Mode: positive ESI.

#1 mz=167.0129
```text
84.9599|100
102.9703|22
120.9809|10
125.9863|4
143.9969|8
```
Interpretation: Likely inorganic or metal-containing ion. RT 3.1 min.

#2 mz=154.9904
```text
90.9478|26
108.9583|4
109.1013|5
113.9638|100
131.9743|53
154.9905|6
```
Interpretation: Reads as iron adduct ion (FeC4H7N2O+). RT 3.1 min.

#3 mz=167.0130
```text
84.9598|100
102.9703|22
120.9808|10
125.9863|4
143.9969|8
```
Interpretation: Likely inorganic or metal-containing ion. RT 3.2 min.

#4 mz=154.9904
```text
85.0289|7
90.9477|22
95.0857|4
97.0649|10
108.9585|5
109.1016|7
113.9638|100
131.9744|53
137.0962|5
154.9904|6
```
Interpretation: Reads as iron adduct ion (FeC4H7N2O+). RT 3.3 min.

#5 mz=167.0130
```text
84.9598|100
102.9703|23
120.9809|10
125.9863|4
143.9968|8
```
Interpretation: Likely inorganic or metal-containing ion. RT 3.3 min.

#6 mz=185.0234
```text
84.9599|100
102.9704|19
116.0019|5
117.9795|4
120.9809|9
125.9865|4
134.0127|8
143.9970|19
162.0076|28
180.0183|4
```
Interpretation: Reads as calcium adduct ion (CaC5H9N2O3+). RT 3.4 min.

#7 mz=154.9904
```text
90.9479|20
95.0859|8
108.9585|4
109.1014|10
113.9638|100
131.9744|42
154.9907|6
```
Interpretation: Reads as iron adduct ion (FeC4H7N2O+). RT 3.4 min.

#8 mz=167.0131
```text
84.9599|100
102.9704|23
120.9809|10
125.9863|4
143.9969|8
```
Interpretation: Likely inorganic or metal-containing ion. RT 3.4 min.

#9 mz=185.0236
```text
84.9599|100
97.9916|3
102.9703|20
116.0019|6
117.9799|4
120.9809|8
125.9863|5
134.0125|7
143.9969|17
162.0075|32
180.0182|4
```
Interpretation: Reads as calcium adduct ion (CaC5H9N2O3+). RT 3.5 min.

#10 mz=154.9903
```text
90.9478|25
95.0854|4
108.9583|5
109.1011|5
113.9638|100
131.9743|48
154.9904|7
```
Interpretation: Reads as iron adduct ion (FeC4H7N2O+). RT 3.5 min.

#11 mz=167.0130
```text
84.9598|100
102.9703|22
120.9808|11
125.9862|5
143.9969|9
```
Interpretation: Likely inorganic or metal-containing ion. RT 3.7 min.

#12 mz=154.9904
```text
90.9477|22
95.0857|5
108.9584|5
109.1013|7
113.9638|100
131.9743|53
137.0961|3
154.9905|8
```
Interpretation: Reads as iron adduct ion (FeC4H7N2O+). RT 3.7 min.

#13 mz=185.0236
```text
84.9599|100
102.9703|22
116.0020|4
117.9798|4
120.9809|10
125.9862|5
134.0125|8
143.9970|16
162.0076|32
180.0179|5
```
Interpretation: Reads as calcium adduct ion (CaC5H9N2O3+). RT 3.7 min.

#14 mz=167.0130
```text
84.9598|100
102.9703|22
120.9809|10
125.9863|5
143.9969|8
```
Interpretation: Likely inorganic or metal-containing ion. RT 3.8 min.

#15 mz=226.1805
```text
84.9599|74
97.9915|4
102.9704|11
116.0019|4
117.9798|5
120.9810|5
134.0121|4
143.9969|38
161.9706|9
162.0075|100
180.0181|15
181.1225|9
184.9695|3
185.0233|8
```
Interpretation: Best ion formula, uncertain: C13H24NO2+. This scan alone may not settle the call. Much of the strong signal is not assigned to this ion. RT 3.8 min.

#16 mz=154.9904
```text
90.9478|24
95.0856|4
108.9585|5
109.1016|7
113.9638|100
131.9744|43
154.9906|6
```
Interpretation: Reads as iron adduct ion (FeC4H7N2O+). RT 3.8 min.

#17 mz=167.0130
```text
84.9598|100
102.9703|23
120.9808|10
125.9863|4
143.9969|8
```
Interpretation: Likely inorganic or metal-containing ion. RT 3.8 min.

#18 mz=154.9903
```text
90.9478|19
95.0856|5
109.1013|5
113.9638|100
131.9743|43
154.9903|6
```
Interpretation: Reads as iron adduct ion (FeC4H7N2O+). RT 3.9 min.

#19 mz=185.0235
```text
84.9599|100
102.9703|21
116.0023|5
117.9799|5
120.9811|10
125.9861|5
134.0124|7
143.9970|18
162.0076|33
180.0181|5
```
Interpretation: Reads as calcium adduct ion (CaC5H9N2O3+). RT 3.9 min.

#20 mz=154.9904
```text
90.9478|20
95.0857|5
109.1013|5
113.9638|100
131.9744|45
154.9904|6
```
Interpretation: Reads as iron adduct ion (FeC4H7N2O+). RT 4.0 min.

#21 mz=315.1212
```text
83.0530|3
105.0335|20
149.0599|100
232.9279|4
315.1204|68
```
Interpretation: [M+Na]+ of C16H20O5; best candidate, uncertain: 2-[2-(2-prop-2-ynoxyethoxy)ethoxy]ethyl benzoate, C#CCOCCOCCOCCOC(=O)c1ccccc1. RT 4.0 min.
Chance of each structure for C16H20O5 [M+Na]+: 2-[2-(2-prop-2-ynoxyethoxy)ethoxy]ethyl benzoate, C#CCOCCOCCOCCOC(=O)c1ccccc1: 0.55; 2-[2-(3,4-dihydro-2H-pyran-2-yloxy)ethoxy]ethyl benzoate, O=C(OCCOCCOC1CCC=CO1)c1ccccc1: 0.03; something else: 0.42

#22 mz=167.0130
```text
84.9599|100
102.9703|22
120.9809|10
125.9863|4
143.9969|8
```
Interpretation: Likely inorganic or metal-containing ion. RT 4.0 min.

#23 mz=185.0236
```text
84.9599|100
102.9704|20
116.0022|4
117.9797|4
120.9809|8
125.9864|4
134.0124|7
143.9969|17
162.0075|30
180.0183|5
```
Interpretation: Reads as calcium adduct ion (CaC5H9N2O3+). RT 4.1 min.

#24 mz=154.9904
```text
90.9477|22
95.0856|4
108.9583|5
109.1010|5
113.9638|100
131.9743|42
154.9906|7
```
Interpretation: Reads as iron adduct ion (FeC4H7N2O+). RT 4.1 min.

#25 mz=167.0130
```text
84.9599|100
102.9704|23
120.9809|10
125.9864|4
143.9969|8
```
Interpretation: Likely inorganic or metal-containing ion. RT 4.1 min.

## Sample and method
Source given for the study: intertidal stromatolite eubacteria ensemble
Instrument: Q Exactive
Preparation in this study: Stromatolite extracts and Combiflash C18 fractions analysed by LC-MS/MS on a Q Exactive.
Setting: intertidal pool
Data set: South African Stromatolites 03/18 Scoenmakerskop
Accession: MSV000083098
